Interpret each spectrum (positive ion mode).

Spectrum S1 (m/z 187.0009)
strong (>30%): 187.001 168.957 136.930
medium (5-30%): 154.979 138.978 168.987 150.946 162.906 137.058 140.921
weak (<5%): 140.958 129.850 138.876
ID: Likely inorganic or metal-containing ion. Elutes at 1258 s.

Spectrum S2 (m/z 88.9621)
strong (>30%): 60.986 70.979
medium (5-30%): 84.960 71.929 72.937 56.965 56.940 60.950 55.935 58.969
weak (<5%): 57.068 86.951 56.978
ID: Likely inorganic or metal-containing ion. Elutes at 1184 s.

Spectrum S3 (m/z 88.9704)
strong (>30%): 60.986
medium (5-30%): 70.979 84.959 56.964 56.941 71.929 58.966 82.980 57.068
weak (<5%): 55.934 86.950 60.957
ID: Likely inorganic or metal-containing ion. Elutes at 1247 s.

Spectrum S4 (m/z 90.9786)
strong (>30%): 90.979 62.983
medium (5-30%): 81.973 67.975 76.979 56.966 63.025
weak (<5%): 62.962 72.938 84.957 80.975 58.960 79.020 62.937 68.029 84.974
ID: Likely inorganic or metal-containing ion. Elutes at 1143 s.

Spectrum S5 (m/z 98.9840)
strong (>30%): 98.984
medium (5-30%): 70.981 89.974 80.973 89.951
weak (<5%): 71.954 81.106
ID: Likely inorganic or metal-containing ion. This scan alone may not settle the call. Elutes at 1254 s.

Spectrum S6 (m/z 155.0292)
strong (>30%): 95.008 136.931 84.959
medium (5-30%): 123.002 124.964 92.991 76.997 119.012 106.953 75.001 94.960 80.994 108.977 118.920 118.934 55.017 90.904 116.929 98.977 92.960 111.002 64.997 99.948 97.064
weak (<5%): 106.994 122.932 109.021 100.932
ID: Losses from the precursor: CH4O to 123.002, C2H4O2 to 95.008. Elutes at 1205 s.

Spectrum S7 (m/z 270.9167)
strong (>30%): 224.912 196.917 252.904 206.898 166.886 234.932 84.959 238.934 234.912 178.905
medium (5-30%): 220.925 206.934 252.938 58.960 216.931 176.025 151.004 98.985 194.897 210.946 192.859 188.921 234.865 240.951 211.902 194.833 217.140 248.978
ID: Likely inorganic or metal-containing ion. This scan alone may not settle the call. Elutes at 1160 s.

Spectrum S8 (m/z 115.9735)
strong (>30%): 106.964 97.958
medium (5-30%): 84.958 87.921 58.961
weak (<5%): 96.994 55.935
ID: Likely inorganic or metal-containing ion. Elutes at 1251 s.

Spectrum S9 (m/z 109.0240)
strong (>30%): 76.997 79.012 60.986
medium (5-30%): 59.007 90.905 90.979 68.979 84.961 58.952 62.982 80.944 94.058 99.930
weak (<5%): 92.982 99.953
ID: Losses from the precursor: CH4O to 76.997, C2H6O to 62.982. Elutes at 1228 s.

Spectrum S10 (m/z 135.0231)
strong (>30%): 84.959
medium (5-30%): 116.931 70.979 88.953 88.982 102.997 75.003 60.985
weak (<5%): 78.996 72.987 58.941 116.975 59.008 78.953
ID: Likely inorganic or metal-containing ion. Elutes at 1180 s.

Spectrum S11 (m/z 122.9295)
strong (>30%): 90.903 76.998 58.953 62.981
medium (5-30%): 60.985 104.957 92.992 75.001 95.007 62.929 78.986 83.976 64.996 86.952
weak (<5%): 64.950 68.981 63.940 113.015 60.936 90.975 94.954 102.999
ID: Likely inorganic or metal-containing ion. Elutes at 1163 s.

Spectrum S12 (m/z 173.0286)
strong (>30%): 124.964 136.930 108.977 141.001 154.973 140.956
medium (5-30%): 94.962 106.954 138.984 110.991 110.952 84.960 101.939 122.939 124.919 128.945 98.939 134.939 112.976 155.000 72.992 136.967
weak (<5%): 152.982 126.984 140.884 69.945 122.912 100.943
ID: Losses from the precursor: CH4O to 141.001. Elutes at 1147 s.

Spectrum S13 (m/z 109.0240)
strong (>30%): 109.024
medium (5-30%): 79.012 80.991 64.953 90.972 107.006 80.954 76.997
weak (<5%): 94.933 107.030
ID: Losses from the precursor: CH2O to 79.012, CH4O to 76.997. Elutes at 1196 s.

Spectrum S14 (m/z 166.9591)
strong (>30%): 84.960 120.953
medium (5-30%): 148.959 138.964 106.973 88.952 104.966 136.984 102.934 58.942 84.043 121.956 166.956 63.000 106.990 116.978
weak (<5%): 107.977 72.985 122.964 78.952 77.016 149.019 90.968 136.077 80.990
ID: Likely inorganic or metal-containing ion. Elutes at 1243 s.

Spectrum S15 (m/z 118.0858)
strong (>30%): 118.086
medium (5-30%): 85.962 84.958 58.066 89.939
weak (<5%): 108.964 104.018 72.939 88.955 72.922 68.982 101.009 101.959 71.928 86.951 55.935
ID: Best ion formula, uncertain: C5H12NO2+. Elutes at 1158 s.

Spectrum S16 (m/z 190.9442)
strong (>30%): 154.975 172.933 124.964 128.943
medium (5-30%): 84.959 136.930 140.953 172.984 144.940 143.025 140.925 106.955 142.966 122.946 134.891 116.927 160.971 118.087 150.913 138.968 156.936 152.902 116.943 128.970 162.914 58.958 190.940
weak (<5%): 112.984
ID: Likely inorganic or metal-containing ion. Elutes at 1159 s.

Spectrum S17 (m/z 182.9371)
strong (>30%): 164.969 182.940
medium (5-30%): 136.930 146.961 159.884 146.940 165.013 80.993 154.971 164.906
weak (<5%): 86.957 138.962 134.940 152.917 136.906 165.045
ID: Likely inorganic or metal-containing ion. Elutes at 1261 s.

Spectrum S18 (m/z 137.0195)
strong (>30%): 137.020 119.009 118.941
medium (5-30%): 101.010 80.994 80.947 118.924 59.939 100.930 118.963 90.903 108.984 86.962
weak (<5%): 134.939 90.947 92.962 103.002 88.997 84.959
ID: Likely inorganic or metal-containing ion. Elutes at 1255 s.

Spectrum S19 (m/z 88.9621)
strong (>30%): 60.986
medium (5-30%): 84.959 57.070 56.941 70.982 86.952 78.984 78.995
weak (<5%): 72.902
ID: Likely inorganic or metal-containing ion. Elutes at 1238 s.

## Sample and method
Organism or sample type: Mus musculus
MS platform: 6545 Q-TOF LC/MS
Sample: extract: chloroform-methanol-water (1:3:1); treatment: sham (no EV treatment); latitude and longitude as deposited: 40.00 N, 83.02 W; material: bronchoalveolar lavage fluid; health: ARDS model
Dataset: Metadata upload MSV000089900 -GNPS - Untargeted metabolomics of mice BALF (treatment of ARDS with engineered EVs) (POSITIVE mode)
Tags: BALF, Mouse, ARDS, Extracellular vesicles
